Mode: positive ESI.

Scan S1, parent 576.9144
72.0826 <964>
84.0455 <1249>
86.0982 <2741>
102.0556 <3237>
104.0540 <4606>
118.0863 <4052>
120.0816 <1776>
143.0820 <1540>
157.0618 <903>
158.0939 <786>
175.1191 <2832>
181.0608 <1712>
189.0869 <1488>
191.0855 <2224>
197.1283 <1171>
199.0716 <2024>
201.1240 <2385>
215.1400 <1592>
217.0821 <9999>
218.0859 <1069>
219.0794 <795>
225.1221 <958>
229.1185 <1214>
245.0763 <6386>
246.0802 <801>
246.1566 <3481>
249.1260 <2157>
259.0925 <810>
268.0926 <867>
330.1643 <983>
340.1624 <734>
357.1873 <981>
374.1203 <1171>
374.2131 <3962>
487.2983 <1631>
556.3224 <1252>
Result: Fragments with one fitting formula: 157.0618 C6H9N2O3+, 143.0820 C6H11N2O2+, 118.0863 C5H12NO2+, 102.0556 C4H8NO2+. Retention 3.6 min.

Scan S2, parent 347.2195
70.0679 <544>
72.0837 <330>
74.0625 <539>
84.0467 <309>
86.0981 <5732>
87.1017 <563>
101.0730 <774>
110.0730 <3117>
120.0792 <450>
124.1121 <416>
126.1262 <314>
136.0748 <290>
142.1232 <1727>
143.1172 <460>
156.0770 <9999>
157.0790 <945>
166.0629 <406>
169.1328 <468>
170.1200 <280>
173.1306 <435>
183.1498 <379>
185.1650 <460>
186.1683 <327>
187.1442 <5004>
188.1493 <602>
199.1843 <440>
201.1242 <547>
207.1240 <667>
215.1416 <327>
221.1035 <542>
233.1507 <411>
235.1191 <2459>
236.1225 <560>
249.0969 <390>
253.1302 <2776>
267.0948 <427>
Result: Fragments with one fitting formula: 156.0770 C6H10N3O2+, 142.1232 C8H16NO+. Retention 3.6 min.

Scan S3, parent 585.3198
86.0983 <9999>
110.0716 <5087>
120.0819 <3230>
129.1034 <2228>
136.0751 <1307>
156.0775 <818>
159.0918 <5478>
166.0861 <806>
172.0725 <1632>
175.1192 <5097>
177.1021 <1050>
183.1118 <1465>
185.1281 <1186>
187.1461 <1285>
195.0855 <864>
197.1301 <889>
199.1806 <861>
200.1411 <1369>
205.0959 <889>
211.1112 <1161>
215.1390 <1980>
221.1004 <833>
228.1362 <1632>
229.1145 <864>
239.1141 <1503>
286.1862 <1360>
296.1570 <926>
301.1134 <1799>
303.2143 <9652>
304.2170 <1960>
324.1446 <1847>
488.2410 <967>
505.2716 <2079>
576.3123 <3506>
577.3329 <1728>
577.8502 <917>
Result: Fragments with one fitting formula: 172.0725 C6H10N3O3+, 159.0918 C10H11N2+, 156.0775 C6H10N3O2+, 110.0716 C5H8N3+. Often a marker: 159.0918 (tryptophan immonium), 110.0716 (histidine immonium); isomers are possible. Retention 3.7 min.

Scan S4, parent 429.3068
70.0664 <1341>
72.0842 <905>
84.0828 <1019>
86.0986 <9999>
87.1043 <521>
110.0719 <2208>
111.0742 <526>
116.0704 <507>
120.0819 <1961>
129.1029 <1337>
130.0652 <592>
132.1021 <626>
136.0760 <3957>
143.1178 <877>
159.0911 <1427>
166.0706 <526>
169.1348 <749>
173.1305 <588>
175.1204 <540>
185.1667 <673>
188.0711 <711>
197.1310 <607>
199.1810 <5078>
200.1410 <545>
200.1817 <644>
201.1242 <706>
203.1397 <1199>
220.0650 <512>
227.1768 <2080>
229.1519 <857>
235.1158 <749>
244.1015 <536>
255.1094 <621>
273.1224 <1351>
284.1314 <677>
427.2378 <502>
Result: Ion C21H41N4O5+, likely [M+H]+ of C21H40N4O5; structure open. Confidence 0.95. Retention 3.7 min.
Assigned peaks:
- 110.0719 C5H8N3+
- 116.0704 C5H10NO2+
- 129.1029 C6H13N2O+
- 130.0652 C9H8N+
- 132.1021 C6H14NO2+
- 136.0760 C8H10NO+
- 143.1178 C7H15N2O+
- 169.1348 C9H17N2O+
- 175.1204 C6H15N4O2+
- 188.0711 C11H10NO2+
- 199.1810 C11H23N2O+
- 201.1242 C9H17N2O3+
- 203.1397 C9H19N2O3+
- 227.1768 C12H23N2O2+

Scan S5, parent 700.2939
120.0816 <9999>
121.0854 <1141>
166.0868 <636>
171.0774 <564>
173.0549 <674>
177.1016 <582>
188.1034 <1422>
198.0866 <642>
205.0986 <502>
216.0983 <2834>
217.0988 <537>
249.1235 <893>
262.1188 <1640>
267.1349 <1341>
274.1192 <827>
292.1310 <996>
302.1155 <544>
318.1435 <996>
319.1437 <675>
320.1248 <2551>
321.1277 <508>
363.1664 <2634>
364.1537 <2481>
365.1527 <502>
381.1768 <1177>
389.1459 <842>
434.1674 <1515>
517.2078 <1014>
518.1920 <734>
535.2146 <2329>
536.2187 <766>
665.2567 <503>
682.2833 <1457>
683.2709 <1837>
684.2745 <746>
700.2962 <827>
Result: Ranked ion formulas (unconfirmed): C32H42N7O11+ (100% of fragment height); C31H46N3O15+ (95% of fragment height). If right, neutral C32H41N7O11, [M+H]+. Assuming C32H42N7O11+: peaks explained: 683.2709 C32H39N6O11+, 682.2833 C32H40N7O10+, 665.2567 C32H37N6O10+, 535.2146 C23H31N6O9+, 364.1537 C18H18N7O2+, 320.1248 C15H18N3O5+, 274.1192 C14H16N3O3+, 267.1349 C13H19N2O4+, 262.1188 C13H16N3O3+, 249.1235 C13H17N2O3+, 216.0983 C8H14N3O4+, 205.0986 C11H13N2O2+, 188.1034 C7H14N3O3+, 171.0774 C7H11N2O3+, 166.0868 C9H12NO2+. Neutral losses: H2O to 682.2833. Retention 3.8 min.

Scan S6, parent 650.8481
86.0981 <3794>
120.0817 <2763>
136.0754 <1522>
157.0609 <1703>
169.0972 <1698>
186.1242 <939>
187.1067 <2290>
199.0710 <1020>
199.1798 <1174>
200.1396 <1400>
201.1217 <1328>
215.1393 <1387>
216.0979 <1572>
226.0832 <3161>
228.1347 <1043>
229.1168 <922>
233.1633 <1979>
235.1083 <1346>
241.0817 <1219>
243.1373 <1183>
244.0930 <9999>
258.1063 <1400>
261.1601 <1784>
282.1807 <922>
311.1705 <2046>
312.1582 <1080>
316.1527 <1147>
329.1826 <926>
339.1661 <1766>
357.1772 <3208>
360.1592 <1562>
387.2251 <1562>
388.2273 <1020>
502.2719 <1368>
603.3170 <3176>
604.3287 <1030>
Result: Fragments with one fitting formula: 157.0609 C6H9N2O3+. Retention 3.8 min.

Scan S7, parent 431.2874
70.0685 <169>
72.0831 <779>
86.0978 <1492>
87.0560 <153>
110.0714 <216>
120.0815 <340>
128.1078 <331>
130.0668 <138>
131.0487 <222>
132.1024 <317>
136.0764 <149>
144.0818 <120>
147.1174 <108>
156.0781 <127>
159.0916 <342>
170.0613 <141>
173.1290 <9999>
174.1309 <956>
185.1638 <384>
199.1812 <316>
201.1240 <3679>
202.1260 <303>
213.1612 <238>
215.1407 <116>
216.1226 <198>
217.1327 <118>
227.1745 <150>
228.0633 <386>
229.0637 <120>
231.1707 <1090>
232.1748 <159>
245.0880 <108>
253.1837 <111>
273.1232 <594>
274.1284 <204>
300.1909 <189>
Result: Ion C20H39N4O6+, likely [M+H]+ of C20H38N4O6; structure open. Confidence 0.88. Retention 3.9 min.
Assigned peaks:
- 173.1290 C8H17N2O2+
- 201.1240 C9H17N2O3+
- 231.1707 C11H23N2O3+

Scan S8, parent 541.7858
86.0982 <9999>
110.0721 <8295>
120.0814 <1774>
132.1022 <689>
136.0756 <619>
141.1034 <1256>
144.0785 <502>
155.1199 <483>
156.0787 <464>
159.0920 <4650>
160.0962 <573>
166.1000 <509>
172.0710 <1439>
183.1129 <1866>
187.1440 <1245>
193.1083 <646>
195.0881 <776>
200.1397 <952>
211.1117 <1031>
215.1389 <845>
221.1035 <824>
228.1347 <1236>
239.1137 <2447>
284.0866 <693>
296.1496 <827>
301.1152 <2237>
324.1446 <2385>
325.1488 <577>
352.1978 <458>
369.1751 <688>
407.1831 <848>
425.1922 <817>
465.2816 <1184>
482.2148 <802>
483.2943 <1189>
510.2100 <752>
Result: Fragments with one fitting formula: 159.0920 C10H11N2+, 132.1022 C6H14NO2+. Often a marker: 159.0920 (tryptophan immonium); isomers are possible. Retention 4.0 min.

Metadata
Organism or sample type: Mus musculus
Instrument: maXis
Preparation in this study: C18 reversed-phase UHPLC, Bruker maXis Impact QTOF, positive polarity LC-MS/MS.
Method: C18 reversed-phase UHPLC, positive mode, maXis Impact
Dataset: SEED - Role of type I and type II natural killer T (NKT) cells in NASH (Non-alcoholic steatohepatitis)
